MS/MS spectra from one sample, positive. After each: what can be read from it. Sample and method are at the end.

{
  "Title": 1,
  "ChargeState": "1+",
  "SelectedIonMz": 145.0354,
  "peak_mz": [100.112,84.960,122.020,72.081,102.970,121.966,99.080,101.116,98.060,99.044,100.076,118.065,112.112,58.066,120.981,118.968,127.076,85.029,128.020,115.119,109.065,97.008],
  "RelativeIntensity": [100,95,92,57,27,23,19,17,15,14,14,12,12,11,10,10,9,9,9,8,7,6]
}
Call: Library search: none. No formula scored well. Low-mass fragments fit 99.044 C5H7O2+, 85.029 C4H5O2+. Observed at 1.2 min.

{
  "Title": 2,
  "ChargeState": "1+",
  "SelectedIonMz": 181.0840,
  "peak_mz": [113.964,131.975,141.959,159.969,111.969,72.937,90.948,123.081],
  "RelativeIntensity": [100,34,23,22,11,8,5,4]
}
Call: Likely inorganic or metal-containing ion. (p = 0.80). Observed at 1.2 min.

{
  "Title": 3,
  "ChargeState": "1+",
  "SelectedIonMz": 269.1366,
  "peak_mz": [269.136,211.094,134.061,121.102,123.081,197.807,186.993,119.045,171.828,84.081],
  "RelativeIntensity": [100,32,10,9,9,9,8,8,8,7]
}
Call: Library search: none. No formula scored well. Low-mass fragments fit 84.081 C5H10N+. Observed at 1.3 min.

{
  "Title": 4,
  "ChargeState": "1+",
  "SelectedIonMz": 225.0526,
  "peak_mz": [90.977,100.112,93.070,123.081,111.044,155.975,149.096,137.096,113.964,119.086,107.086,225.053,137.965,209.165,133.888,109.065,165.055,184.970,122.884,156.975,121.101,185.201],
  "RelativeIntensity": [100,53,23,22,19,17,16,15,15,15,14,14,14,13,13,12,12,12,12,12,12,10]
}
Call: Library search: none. No formula scored well. Low-mass fragments fit 111.044 C6H7O2+. Observed at 1.6 min.

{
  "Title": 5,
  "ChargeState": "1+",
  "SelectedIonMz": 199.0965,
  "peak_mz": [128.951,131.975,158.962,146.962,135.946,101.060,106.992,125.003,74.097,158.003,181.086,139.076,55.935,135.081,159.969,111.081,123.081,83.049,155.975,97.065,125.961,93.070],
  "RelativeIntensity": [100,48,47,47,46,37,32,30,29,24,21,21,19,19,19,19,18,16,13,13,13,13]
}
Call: Composition C10H15O4+; not identified further. A better scan would help confirm this. Much of the strong signal is not assigned to this ion. Observed at 1.7 min.

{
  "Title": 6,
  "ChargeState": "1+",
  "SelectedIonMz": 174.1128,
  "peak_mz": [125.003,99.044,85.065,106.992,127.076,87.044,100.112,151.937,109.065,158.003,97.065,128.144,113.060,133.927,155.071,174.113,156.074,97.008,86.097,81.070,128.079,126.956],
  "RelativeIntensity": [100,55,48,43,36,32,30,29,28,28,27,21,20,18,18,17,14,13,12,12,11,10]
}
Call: Composition C8H16NO3+; not identified further. Observed at 1.9 min.

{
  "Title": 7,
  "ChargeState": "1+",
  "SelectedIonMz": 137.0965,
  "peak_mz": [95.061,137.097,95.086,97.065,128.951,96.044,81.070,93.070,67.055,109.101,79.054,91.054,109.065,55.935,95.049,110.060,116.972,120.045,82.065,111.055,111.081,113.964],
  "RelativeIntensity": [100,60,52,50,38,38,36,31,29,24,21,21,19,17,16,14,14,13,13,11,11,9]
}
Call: Composition C9H13O+; not identified further. (p = 1.00). Observed at 1.9 min.
Fragment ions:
  67.055 = C5H7+ (C4H6O lost)
  79.054 = C6H7+ (C3H6O lost)
  81.070 = C6H9+ (C3H4O lost)
  91.054 = C7H7+ (C2H6O lost)
  93.070 = C7H9+ (C2H4O lost)
  95.049 = C6H7O+ (C3H6 lost)
  95.086 = C7H11+ (C2H2O lost)
  97.065 = C6H9O+ (C3H4 lost)
  109.065 = C7H9O+ (C2H4 lost)
  109.101 = C8H13+ (CO lost)
  111.081 = C7H11O+ (C2H2 lost)
  137.097 = precursor

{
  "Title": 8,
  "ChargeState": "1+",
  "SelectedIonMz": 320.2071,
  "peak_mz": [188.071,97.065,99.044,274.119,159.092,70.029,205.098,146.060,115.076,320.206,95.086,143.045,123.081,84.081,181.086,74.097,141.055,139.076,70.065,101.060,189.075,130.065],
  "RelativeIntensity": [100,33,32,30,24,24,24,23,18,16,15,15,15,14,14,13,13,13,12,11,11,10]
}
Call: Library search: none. No formula scored well. Low-mass fragments fit 159.092 C10H11N2+, 115.076 C6H11O2+, 101.060 C5H9O2+, 99.044 C5H7O2+, 97.065 C6H9O+, 95.086 C7H11+, 84.081 C5H10N+, 74.097 C4H12N+, 70.065 C4H8N+, 70.029 C3H4NO+. Observed at 2.1 min.

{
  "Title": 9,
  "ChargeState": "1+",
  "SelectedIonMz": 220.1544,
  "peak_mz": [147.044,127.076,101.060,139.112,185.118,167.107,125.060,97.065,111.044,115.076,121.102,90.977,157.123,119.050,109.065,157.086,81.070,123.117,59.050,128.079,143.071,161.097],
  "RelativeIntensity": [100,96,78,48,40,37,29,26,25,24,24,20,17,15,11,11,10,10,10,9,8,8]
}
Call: Likely formula C10H18O4 ([M+NH4]+, ion C10H22NO4+). (p = 0.98). Observed at 2.2 min.
Fragment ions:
  59.050 = C3H7O+
  81.070 = C6H9+
  97.065 = C6H9O+
  101.060 = C5H9O2+
  109.065 = C7H9O+
  111.044 = C6H7O2+
  115.076 = C6H11O2+
  119.050 = C8H7O+
  123.117 = C9H15+ (CH7NO4 lost)
  125.060 = C7H9O2+ (C3H13NO2 lost)
  127.076 = C7H11O2+ (C3H11NO2 lost)
  139.112 = C9H15O+ (CH7NO3 lost)
  143.071 = C7H11O3+ (C3H11NO lost)
  157.086 = C8H13O3+ (C2H9NO lost)
  157.123 = C9H17O2+ (CH5NO2 lost)
  167.107 = C10H15O2+ (2 H2O + NH3 lost)
  185.118 = C10H17O3+ (H2O + NH3 lost)

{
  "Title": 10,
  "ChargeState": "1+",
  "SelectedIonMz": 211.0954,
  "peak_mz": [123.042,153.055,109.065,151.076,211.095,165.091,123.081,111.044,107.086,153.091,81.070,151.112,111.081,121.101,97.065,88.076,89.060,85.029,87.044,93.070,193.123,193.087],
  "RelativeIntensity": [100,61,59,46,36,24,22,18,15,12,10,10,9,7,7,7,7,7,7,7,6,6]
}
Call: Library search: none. No formula scored well. Low-mass fragments fit 153.055 C8H9O3+, 151.112 C10H15O+, 111.081 C7H11O+, 111.044 C6H7O2+, 109.065 C7H9O+, 107.086 C8H11+, 97.065 C6H9O+, 93.070 C7H9+, 89.060 C4H9O2+, 88.076 C4H10NO+, 87.044 C4H7O2+, 85.029 C4H5O2+, 81.070 C6H9+. Observed at 2.2 min.

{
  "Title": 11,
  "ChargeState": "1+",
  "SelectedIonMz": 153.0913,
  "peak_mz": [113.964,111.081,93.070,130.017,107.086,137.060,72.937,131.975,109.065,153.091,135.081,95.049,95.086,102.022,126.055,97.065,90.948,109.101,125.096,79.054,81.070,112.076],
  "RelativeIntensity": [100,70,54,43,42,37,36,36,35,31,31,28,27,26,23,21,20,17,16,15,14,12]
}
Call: Likely formula C9H12O2 ([M+H]+, ion C9H13O2+). (p = 0.78). Observed at 2.2 min.
Fragment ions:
  79.054 = C6H7+ (C3H6O2 lost)
  81.070 = C6H9+ (C3H4O2 lost)
  93.070 = C7H9+ (C2H4O2 lost)
  95.049 = C6H7O+ (C3H6O lost)
  95.086 = C7H11+ (C2H2O2 lost)
  97.065 = C6H9O+ (C3H4O lost)
  107.086 = C8H11+ (CH2O2 lost)
  109.065 = C7H9O+ (C2H4O lost)
  109.101 = C8H13+ (CO2 lost)
  111.081 = C7H11O+ (C2H2O lost)
  125.096 = C8H13O+ (CO lost)
  135.081 = C9H11O+ (H2O lost)
  137.060 = C8H9O2+ (CH4 lost)
  153.091 = precursor

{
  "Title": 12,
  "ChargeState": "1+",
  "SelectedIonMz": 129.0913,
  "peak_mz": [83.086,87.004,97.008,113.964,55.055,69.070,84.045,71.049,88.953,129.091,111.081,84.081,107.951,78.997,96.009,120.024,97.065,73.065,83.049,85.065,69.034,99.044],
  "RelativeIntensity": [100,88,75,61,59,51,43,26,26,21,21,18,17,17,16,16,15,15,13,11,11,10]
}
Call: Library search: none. No formula scored well. Neutral losses: H2O to 111.081, CH4O to 97.065, CH2O2 to 83.086, C2H4O2 to 69.070. Low-mass fragments fit 111.081 C7H11O+, 99.044 C5H7O2+, 97.065 C6H9O+, 85.065 C5H9O+, 84.081 C5H10N+, 84.045 C4H6NO+, 83.086 C6H11+, 83.049 C5H7O+, 73.065 C4H9O+, 71.049 C4H7O+, 69.070 C5H9+, 69.034 C4H5O+, 55.055 C4H7+. Observed at 2.3 min.

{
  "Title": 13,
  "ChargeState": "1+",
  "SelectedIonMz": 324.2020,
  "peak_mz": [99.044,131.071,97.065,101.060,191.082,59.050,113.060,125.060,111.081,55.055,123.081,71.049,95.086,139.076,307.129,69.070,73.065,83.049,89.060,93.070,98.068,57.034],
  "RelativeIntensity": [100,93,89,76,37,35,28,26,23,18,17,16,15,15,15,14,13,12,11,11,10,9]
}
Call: Likely formula C14H26O7 ([M+NH4]+, ion C14H30NO7+). (p = 0.89). Observed at 2.4 min.
Fragment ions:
  55.055 = C4H7+
  57.034 = C3H5O+
  59.050 = C3H7O+
  69.070 = C5H9+
  71.049 = C4H7O+
  73.065 = C4H9O+
  83.049 = C5H7O+
  89.060 = C4H9O2+
  93.070 = C7H9+
  95.086 = C7H11+
  97.065 = C6H9O+
  99.044 = C5H7O2+
  101.060 = C5H9O2+
  111.081 = C7H11O+
  113.060 = C6H9O2+
  125.060 = C7H9O2+
  131.071 = C6H11O3+
  139.076 = C8H11O2+

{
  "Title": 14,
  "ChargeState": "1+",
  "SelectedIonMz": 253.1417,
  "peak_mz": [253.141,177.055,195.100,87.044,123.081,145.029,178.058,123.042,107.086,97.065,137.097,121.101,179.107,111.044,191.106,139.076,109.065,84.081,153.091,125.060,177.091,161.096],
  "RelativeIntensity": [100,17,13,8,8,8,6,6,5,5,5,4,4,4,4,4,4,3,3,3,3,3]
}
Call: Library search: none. No formula scored well. Low-mass fragments fit 125.060 C7H9O2+, 111.044 C6H7O2+, 107.086 C8H11+, 97.065 C6H9O+, 87.044 C4H7O2+, 84.081 C5H10N+. Observed at 2.4 min.

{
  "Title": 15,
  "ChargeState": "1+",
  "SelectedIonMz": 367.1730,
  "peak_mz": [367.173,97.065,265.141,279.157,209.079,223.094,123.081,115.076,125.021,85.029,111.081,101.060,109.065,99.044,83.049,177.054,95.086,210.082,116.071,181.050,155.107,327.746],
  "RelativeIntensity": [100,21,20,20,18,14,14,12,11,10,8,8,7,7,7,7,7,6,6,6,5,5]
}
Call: Best ion formula, uncertain: C17H28NaO7+. (p = 0.59). Observed at 2.6 min.
Fragment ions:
  83.049 = C5H7O+
  85.029 = C4H5O2+
  95.086 = C7H11+
  97.065 = C6H9O+
  99.044 = C5H7O2+
  101.060 = C5H9O2+
  109.065 = C7H9O+
  111.081 = C7H11O+
  115.076 = C6H11O2+
  125.021 = C4H6NaO3+
  155.107 = C9H15O2+
  177.054 = C10H9O3+
  181.050 = C9H9O4+
  209.079 = C9H14NaO4+
  223.094 = C10H16NaO4+
  265.141 = C13H22NaO4+
  279.157 = C14H24NaO4+ (C3H4O3 lost)
  367.173 = precursor

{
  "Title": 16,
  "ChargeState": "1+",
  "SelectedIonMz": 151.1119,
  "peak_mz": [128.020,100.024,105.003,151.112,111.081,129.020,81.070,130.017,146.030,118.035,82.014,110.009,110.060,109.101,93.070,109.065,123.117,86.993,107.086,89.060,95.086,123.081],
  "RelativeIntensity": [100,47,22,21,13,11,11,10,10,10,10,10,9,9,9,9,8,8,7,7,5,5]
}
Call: Composition C10H15O+; not identified further. Much of the strong signal is not assigned to this ion. Observed at 2.7 min.

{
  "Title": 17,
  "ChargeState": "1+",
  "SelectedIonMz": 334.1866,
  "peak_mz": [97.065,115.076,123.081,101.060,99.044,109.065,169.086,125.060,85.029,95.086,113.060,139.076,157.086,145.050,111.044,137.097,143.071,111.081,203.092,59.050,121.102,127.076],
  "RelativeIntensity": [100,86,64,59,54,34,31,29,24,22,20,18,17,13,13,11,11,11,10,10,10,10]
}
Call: Likely formula C15H24O7 ([M+NH4]+, ion C15H28NO7+). (p = 0.90). Observed at 2.9 min.
Fragment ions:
  59.050 = C3H7O+
  85.029 = C4H5O2+
  95.086 = C7H11+
  97.065 = C6H9O+
  99.044 = C5H7O2+
  101.060 = C5H9O2+
  109.065 = C7H9O+
  111.044 = C6H7O2+
  111.081 = C7H11O+
  113.060 = C6H9O2+
  115.076 = C6H11O2+
  125.060 = C7H9O2+
  127.076 = C7H11O2+
  137.097 = C9H13O+
  139.076 = C8H11O2+
  143.071 = C7H11O3+
  145.050 = C6H9O4+
  157.086 = C8H13O3+
  169.086 = C9H13O3+
  203.092 = C9H15O5+

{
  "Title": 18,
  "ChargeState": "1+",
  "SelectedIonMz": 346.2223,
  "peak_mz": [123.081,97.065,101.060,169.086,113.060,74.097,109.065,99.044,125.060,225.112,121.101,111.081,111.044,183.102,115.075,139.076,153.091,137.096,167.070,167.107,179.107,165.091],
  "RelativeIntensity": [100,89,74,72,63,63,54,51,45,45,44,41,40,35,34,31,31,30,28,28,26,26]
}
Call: Best ion formula, uncertain: C17H32NO6+. A better scan would help confirm this. (p = 0.88). Observed at 2.9 min.
Fragment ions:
  74.097 = C4H12N+
  97.065 = C6H9O+
  99.044 = C5H7O2+
  101.060 = C5H9O2+
  109.065 = C7H9O+
  111.044 = C6H7O2+
  111.081 = C7H11O+
  113.060 = C6H9O2+
  115.075 = C6H11O2+
  125.060 = C7H9O2+
  137.096 = C9H13O+
  139.076 = C8H11O2+
  153.091 = C9H13O2+
  165.091 = C10H13O2+
  167.070 = C9H11O3+
  167.107 = C10H15O2+
  169.086 = C9H13O3+
  179.107 = C11H15O2+
  183.102 = C10H15O3+

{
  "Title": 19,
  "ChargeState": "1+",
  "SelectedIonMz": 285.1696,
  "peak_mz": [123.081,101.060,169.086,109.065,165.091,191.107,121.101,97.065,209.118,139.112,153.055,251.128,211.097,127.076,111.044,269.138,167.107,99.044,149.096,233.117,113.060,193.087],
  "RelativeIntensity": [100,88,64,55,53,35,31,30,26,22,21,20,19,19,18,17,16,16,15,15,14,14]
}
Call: Likely formula C15H24O5 ([M+H]+, ion C15H25O5+). (p = 0.79). Observed at 2.9 min.
Fragment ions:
  97.065 = C6H9O+
  99.044 = C5H7O2+
  101.060 = C5H9O2+
  109.065 = C7H9O+
  111.044 = C6H7O2+
  113.060 = C6H9O2+
  127.076 = C7H11O2+
  139.112 = C9H15O+
  149.096 = C10H13O+
  153.055 = C8H9O3+
  165.091 = C10H13O2+
  167.107 = C10H15O2+
  169.086 = C9H13O3+
  191.107 = C12H15O2+ (C3H10O3 lost)
  209.118 = C12H17O3+ (C3H8O2 lost)
  211.097 = C11H15O4+ (C4H10O lost)
  233.117 = C14H17O3+ (CH8O2 lost)
  251.128 = C14H19O4+ (CH6O lost)
  269.138 = C14H21O5+ (CH4 lost)

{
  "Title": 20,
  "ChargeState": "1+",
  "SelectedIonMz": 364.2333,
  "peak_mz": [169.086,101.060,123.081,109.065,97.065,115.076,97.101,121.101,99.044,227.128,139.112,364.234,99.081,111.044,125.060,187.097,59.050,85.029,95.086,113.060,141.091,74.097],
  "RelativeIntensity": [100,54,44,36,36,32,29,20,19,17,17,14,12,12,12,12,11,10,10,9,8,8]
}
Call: Likely formula C17H30O7 ([M+NH4]+, ion C17H34NO7+). (p = 0.87). Observed at 2.9 min.
Fragment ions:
  59.050 = C3H7O+
  85.029 = C4H5O2+
  95.086 = C7H11+
  97.065 = C6H9O+
  97.101 = C7H13+
  99.044 = C5H7O2+
  99.081 = C6H11O+
  101.060 = C5H9O2+
  109.065 = C7H9O+
  111.044 = C6H7O2+
  113.060 = C6H9O2+
  115.076 = C6H11O2+
  125.060 = C7H9O2+
  139.112 = C9H15O+
  141.091 = C8H13O2+
  169.086 = C9H13O3+
  187.097 = C9H15O4+
  364.234 = precursor

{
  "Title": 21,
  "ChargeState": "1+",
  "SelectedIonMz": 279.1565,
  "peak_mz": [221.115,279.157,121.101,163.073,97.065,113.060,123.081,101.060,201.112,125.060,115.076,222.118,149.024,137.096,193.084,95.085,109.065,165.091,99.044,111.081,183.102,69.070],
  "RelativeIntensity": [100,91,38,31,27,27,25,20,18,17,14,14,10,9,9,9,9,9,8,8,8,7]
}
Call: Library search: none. No formula scored well. Low-mass fragments fit 137.096 C9H13O+, 125.060 C7H9O2+, 115.076 C6H11O2+, 113.060 C6H9O2+, 111.081 C7H11O+, 109.065 C7H9O+, 101.060 C5H9O2+, 99.044 C5H7O2+, 97.065 C6H9O+, 95.085 C7H11+, 69.070 C5H9+. Observed at 3.0 min.

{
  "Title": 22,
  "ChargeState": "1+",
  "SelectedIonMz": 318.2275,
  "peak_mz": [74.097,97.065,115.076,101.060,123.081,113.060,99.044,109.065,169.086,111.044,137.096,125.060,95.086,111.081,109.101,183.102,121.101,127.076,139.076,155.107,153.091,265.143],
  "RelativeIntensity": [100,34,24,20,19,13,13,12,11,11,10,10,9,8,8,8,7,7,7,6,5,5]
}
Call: Best ion formula, uncertain: C16H32NO5+. A better scan would help confirm this. (p = 0.75). Observed at 3.0 min.
Fragment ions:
  95.086 = C7H11+
  97.065 = C6H9O+
  99.044 = C5H7O2+
  101.060 = C5H9O2+
  109.065 = C7H9O+
  109.101 = C8H13+
  111.044 = C6H7O2+
  111.081 = C7H11O+
  113.060 = C6H9O2+
  115.076 = C6H11O2+
  125.060 = C7H9O2+
  127.076 = C7H11O2+
  137.096 = C9H13O+
  139.076 = C8H11O2+
  153.091 = C9H13O2+
  155.107 = C9H15O2+
  169.086 = C9H13O3+

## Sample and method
Organism or sample type: Mus musculus
Mass spectrometer: Q Exactive
Material: feces
Treatment: mono-colonized with Parabacteroides goldsteinii
Data set: Mono-Colonized GF Reporter Mice
Repository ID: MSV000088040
